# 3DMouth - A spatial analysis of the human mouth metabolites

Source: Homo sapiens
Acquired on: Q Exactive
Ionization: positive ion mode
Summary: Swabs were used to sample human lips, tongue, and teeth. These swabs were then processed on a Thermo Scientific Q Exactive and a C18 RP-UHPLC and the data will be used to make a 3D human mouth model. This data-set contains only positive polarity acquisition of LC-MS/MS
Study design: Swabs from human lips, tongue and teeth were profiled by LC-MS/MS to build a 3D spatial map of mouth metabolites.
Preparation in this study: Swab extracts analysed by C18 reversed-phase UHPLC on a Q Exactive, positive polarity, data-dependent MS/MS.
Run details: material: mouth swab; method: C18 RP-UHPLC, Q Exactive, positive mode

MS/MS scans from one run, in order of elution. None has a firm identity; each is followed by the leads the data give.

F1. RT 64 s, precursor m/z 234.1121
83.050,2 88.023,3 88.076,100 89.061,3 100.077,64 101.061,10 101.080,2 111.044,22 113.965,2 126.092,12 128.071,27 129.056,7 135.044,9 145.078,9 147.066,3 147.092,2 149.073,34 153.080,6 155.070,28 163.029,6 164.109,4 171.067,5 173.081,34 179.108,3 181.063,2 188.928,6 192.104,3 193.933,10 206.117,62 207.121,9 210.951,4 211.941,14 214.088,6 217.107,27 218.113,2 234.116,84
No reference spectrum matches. Ranked ion formulas (unconfirmed): C13H16NO3+ (score 0.71, explains 62%). The first would be C13H15NO3 as [M+H]+. Under C13H16NO3+: fragments: 206.117 C12H16NO2+, 164.109 C10H14NO+, 135.044 C8H7O2+, 129.056 C6H9O3+, 128.071 C6H10NO2+, 126.092 C7H12NO+, 111.044 C6H7O2+, 101.061 C5H9O2+, 100.077 C5H10NO+, 88.076 C4H10NO+. Precursor loses CO to 206.117.

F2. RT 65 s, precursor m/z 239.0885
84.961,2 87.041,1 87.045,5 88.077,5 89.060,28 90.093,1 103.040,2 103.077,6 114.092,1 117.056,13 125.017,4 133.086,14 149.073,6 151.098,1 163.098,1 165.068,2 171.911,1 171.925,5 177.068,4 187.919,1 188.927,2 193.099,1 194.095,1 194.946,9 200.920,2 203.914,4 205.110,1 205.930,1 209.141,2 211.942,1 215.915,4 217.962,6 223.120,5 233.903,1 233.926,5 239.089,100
[M+Na]+ of C10H16O5; a weak lead is Lactone G (AA-DEG), O=C1CCCCC(=O)OCCOCCO1 or something close to it. Another ion of the same compound would help confirm this.
Peaks: 87.045 = C4H7O2+; 89.060 = C4H9O2+; 103.040 = C4H7O3+; 103.077 = C5H11O2+; 117.056 = C5H9O3+; 133.086 = C6H13O3+; 163.098 = C7H15O4+; 239.089 = C10H16NaO5+ precursor

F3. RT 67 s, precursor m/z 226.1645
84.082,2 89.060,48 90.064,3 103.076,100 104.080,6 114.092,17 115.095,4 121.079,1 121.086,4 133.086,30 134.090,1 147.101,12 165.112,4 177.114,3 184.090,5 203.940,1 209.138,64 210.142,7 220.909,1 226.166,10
Likely COCCOCCOCCOCCO (C9H20O5, [M+NH4]+). Likely class: Organooxygen compounds.
Ranked candidates for C9H20O5 [M+NH4]+: COCCOCCOCCOCCO: 0.81; something else: 0.19
Peaks: 89.060 = C4H9O2+; 103.076 = C5H11O2+; 121.086 = C5H13O3+; 133.086 = C6H13O3+; 147.101 = C7H15O3+; 165.112 = C7H17O4+; 209.138 = C9H21O5+; 226.166 = C9H24NO5+ precursor

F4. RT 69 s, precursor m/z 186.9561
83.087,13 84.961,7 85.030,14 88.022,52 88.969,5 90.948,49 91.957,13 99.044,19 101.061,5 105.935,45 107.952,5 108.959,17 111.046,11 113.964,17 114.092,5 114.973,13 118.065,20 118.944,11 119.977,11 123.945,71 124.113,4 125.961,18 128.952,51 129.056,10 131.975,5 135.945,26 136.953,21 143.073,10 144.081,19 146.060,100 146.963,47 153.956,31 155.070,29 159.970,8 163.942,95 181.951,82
Reads as inorganic or metal-containing ion.

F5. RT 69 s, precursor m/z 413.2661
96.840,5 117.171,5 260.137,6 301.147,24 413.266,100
Ion formula C24H38NaO4+; adduct and structure open. This scan alone may not settle the call.

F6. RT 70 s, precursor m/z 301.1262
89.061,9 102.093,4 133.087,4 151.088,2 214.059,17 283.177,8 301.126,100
C13H18N4NaO3+; most likely C13H18N4O3 as [M+Na]+. No structure assigned. Another ion of the same compound would help confirm this.
Peaks: 102.093 = C5H12NO+; 151.088 = C8H11N2O+; 301.126 = C13H18N4NaO3+ precursor

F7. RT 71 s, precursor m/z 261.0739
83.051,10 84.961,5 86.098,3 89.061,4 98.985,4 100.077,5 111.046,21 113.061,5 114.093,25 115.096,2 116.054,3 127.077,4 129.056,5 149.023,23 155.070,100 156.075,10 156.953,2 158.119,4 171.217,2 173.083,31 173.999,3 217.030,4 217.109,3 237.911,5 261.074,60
C9H18KO6+; most likely C9H18O6 as [M+K]+. No structure assigned. Another ion of the same compound would help confirm this.
Peaks: 83.051 = C5H7O+; 89.061 = C4H9O2+; 111.046 = C6H7O2+; 113.061 = C6H9O2+; 127.077 = C7H11O2+; 129.056 = C6H9O3+; 261.074 = C9H18KO6+ precursor

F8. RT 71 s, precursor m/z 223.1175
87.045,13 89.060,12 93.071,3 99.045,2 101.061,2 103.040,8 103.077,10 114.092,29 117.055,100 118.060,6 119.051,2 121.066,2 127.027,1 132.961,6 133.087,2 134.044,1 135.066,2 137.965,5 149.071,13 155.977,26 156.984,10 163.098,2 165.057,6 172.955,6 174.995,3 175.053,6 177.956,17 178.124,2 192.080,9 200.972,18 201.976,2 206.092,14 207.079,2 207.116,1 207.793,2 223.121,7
C9H19O6+; most likely C9H18O6 as [M+H]+. No structure assigned.
Ranked candidates for C9H18O6 [M+H]+: 2-[2-(2-hydroxyethoxy)ethoxy]ethyl 2-methoxyacetate, COCC(=O)OCCOCCOCCO: 0.10; methyl 2-[2-[2-(2-hydroxyethoxy)ethoxy]ethoxy]acetate, COC(=O)COCCOCCOCCO: 0.04; something else: 0.86
Peaks: 87.045 = C4H7O2+; 89.060 = C4H9O2+; 103.040 = C4H7O3+; 103.077 = C5H11O2+; 117.055 = C5H9O3+

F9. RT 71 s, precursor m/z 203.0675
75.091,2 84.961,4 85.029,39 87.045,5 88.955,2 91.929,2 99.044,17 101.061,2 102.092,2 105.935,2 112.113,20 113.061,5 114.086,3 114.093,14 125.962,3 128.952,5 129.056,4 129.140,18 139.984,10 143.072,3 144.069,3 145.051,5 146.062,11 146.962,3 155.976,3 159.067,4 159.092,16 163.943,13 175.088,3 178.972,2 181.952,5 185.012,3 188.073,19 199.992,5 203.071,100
Tentative composition C12H11O3+.

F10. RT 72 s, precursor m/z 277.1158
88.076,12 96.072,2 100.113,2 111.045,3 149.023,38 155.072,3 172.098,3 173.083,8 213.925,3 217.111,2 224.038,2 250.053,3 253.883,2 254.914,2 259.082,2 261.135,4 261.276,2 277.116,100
[M+Na]+ of C12H18N2O4; a weak lead is Cc1ccc(NC(=O)OCCOCCO)cc1N or something close to it. Likely class: Benzene and substituted derivatives. Another ion of the same compound would help confirm this.
Peaks: 88.076 = C4H10NO+; 100.113 = C6H14N+; 111.045 = C6H7O2+; 149.023 = C8H5O3+; 172.098 = C8H14NO3+; 277.116 = C12H18N2NaO4+ precursor

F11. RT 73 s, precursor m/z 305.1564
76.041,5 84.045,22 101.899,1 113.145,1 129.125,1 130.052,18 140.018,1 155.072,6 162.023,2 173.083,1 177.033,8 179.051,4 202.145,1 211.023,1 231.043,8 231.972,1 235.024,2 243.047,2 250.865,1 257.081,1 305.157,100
Tentative composition C12H26NaO7+. This scan alone may not settle the call.

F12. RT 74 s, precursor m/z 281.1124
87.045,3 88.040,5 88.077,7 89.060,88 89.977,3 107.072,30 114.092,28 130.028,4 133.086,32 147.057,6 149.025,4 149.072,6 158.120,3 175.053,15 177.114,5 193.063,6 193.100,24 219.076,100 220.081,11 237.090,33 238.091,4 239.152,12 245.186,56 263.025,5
Tentative composition C13H17N2O5+. This scan alone may not settle the call.
Ranked candidates for C13H18N2O6 [M+H-H2O]+: Cc1ccc(NC(=O)OCCO)cc1NC(=O)OCCO: 0.16; something else: 0.84
Peaks: 88.040 = C3H6NO2+; 88.077 = C4H10NO+; 89.060 = C4H9O2+; 107.072 = C4H11O3+; 114.092 = C6H12NO+; 133.086 = C6H13O3+; 147.057 = C8H7N2O+; 149.025 = C8H5O3+; 149.072 = C8H9N2O+; 175.053 = C9H7N2O2+; 193.063 = C9H9N2O3+; 219.076 = C11H11N2O3+

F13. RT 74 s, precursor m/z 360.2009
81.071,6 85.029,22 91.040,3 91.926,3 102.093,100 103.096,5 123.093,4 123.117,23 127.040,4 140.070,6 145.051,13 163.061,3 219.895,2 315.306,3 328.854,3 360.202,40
Tentative composition C17H30NO7+. This scan alone may not settle the call.
Peaks: 81.071 = C6H9+; 85.029 = C4H5O2+; 102.093 = C5H12NO+; 123.117 = C9H15+; 140.070 = C7H10NO2+; 145.051 = C6H9O4+; 360.202 = C17H30NO7+ precursor

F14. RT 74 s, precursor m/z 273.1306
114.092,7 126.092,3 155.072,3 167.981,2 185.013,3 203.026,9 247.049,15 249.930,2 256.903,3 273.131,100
Tentative composition C11H22NaO6+. Another ion of the same compound would help confirm this.

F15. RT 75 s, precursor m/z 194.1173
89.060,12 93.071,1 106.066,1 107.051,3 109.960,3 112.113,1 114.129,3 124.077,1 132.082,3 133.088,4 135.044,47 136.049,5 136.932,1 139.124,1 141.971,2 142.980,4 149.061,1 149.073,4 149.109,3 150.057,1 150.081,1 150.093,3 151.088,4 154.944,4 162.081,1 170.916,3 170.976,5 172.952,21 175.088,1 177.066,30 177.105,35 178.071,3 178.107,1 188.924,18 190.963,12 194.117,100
Ion formula C11H16NO2+; adduct and structure open.
